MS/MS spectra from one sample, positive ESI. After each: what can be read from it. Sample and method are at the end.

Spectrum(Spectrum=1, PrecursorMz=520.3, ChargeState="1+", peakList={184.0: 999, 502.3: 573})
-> Best ion formula, uncertain: C26H51NO7P+. A better scan would help confirm this. (p = 0.69). RT 38.8 min. Energy setting: 35.

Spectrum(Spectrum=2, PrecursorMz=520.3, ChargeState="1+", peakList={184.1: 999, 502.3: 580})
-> Tentatively the lipid LPC 18:2 (C26H50NO7P, [M+H]+). A better scan would help confirm this. (p = 0.65). RT 38.8 min. Energy setting: 35.

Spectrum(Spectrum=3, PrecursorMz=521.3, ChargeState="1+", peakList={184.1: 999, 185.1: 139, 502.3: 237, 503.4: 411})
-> Best ion formula, uncertain: C26H51NO7P+. The selected precursor is its M+1 isotope peak. (p = 0.59). RT 38.8 min. Energy setting: 35.

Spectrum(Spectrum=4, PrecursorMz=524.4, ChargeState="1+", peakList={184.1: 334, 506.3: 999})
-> Best ion formula, uncertain: C26H55NO7P+. A better scan would help confirm this. RT 38.8 min. Energy setting: 35.

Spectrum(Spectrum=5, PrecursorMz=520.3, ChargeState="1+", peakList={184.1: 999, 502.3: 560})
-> Best ion formula, uncertain: C26H51NO7P+. A better scan would help confirm this. RT 38.8 min. Energy setting: 35.

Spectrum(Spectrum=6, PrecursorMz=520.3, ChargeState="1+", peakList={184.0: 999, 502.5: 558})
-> Best ion formula, uncertain: C26H51NO7P+. A better scan would help confirm this. (p = 0.70). RT 38.9 min. Energy setting: 35.

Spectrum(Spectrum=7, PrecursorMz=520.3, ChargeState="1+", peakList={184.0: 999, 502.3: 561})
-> Tentatively the lipid LPC 18:2 (C26H50NO7P, [M+H]+). A better scan would help confirm this. (p = 0.67). RT 38.9 min. Energy setting: 35.

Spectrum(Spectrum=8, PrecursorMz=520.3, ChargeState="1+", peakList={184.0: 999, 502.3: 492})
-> Best ion formula, uncertain: C26H51NO7P+. A better scan would help confirm this. RT 38.9 min. Energy setting: 35.

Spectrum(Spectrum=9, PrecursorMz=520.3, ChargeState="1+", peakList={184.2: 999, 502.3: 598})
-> Best ion formula, uncertain: C26H51NO7P+. A better scan would help confirm this. (p = 0.80). RT 38.9 min. Energy setting: 35.

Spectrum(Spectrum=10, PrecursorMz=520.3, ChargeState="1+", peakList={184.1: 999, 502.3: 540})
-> C26H51NO7P+; most likely C26H50NO7P as [M+H]+. No structure assigned. Likely class: Glycerophospholipids. A better scan would help confirm this. (p = 0.73). RT 39.0 min. Energy setting: 35.

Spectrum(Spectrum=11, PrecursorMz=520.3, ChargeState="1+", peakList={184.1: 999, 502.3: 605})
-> Best ion formula, uncertain: C26H51NO7P+. A better scan would help confirm this. RT 39.0 min. Energy setting: 35.

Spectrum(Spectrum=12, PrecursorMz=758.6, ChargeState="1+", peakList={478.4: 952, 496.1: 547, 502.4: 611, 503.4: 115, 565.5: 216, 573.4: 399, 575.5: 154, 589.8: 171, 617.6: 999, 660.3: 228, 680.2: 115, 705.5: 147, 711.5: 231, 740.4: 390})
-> Best ion formula, uncertain: C42H81NO8P+. A better scan would help confirm this. RT 39.0 min. Energy setting: 35.

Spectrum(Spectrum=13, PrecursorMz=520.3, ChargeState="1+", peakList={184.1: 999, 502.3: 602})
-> Best ion formula, uncertain: C26H51NO7P+. RT 39.0 min. Energy setting: 35.

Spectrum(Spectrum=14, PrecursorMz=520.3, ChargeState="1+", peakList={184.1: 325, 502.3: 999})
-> Best ion formula, uncertain: C26H51NO7P+. Likely class: Glycerophospholipids. (p = 0.68). RT 39.5 min. Energy setting: 35.

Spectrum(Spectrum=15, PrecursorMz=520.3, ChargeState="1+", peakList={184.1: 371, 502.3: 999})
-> Best ion formula, uncertain: C26H51NO7P+. A better scan would help confirm this. (p = 0.69). RT 39.5 min. Energy setting: 35.

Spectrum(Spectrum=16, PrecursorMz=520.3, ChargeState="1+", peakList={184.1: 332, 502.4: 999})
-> Best ion formula, uncertain: C26H51NO7P+. A better scan would help confirm this. RT 39.6 min. Energy setting: 35.

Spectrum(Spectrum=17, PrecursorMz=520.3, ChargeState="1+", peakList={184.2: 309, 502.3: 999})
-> Best ion formula, uncertain: C26H51NO7P+. A better scan would help confirm this. (p = 0.70). RT 39.7 min. Energy setting: 35.

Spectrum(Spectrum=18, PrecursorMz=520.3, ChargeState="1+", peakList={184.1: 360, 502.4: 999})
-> Best ion formula, uncertain: C26H51NO7P+. A better scan would help confirm this. RT 39.7 min. Energy setting: 35.

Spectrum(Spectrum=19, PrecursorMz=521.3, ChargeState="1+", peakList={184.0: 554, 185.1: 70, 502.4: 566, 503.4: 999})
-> Best ion formula, uncertain: C26H51NO7P+. The selected precursor is its M+1 isotope peak. RT 39.7 min. Energy setting: 35.

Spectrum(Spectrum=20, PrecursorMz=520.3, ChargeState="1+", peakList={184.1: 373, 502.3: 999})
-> Best ion formula, uncertain: C26H51NO7P+. A better scan would help confirm this. RT 39.7 min. Energy setting: 35.

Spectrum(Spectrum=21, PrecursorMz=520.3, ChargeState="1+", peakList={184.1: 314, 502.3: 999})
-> Best ion formula, uncertain: C26H51NO7P+. A better scan would help confirm this. RT 39.7 min. Energy setting: 35.

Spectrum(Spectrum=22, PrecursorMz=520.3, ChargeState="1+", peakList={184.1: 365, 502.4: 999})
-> Best ion formula, uncertain: C26H51NO7P+. A better scan would help confirm this. RT 39.8 min. Energy setting: 35.

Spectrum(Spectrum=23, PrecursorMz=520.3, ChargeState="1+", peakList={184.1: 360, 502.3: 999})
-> Tentatively the lipid LPC 18:2 (C26H50NO7P, [M+H]+). A better scan would help confirm this. (p = 0.67). RT 39.8 min. Energy setting: 35.

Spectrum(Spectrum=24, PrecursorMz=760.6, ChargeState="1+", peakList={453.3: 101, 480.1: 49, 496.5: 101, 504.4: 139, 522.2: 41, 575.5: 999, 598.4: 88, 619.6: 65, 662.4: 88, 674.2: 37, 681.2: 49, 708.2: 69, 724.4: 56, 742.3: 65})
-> Best ion formula, uncertain: C42H83NO8P+. A better scan would help confirm this. (p = 0.72). RT 39.9 min. Energy setting: 35.

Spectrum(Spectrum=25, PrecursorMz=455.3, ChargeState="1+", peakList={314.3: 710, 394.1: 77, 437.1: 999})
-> Best ion formula, uncertain: C21H45NO7P+. The selected precursor is its M+1 isotope peak. RT 39.9 min. Energy setting: 35.

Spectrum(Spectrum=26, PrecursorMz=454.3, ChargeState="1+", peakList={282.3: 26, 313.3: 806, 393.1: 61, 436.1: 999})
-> Best ion formula, uncertain: C21H45NO7P+. A better scan would help confirm this. RT 40.0 min. Energy setting: 35.

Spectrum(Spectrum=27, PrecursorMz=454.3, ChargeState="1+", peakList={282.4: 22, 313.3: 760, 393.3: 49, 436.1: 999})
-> Best ion formula, uncertain: C21H45NO7P+. A better scan would help confirm this. RT 40.1 min. Energy setting: 35.

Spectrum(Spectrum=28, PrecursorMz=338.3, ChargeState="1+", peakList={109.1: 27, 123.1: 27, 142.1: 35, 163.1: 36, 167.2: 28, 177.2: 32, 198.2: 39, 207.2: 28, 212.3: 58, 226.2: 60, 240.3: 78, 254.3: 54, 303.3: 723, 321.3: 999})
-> Composition C22H44NO+; not identified further. A better scan would help confirm this. RT 41.4 min. Energy setting: 35.

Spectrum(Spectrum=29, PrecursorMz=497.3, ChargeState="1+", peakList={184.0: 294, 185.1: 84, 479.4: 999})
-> Best ion formula, uncertain: C24H51NO7P+. The selected precursor is its M+1 isotope peak. RT 42.9 min. Energy setting: 35.

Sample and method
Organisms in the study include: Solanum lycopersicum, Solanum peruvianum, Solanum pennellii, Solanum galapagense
Acquired on: LTQ-FT (Thermo Fisher Scientific)
Sample metadata: organism: Solanum lycopersicum; tissue: fruit; cultivar: Micro-Tom
Study: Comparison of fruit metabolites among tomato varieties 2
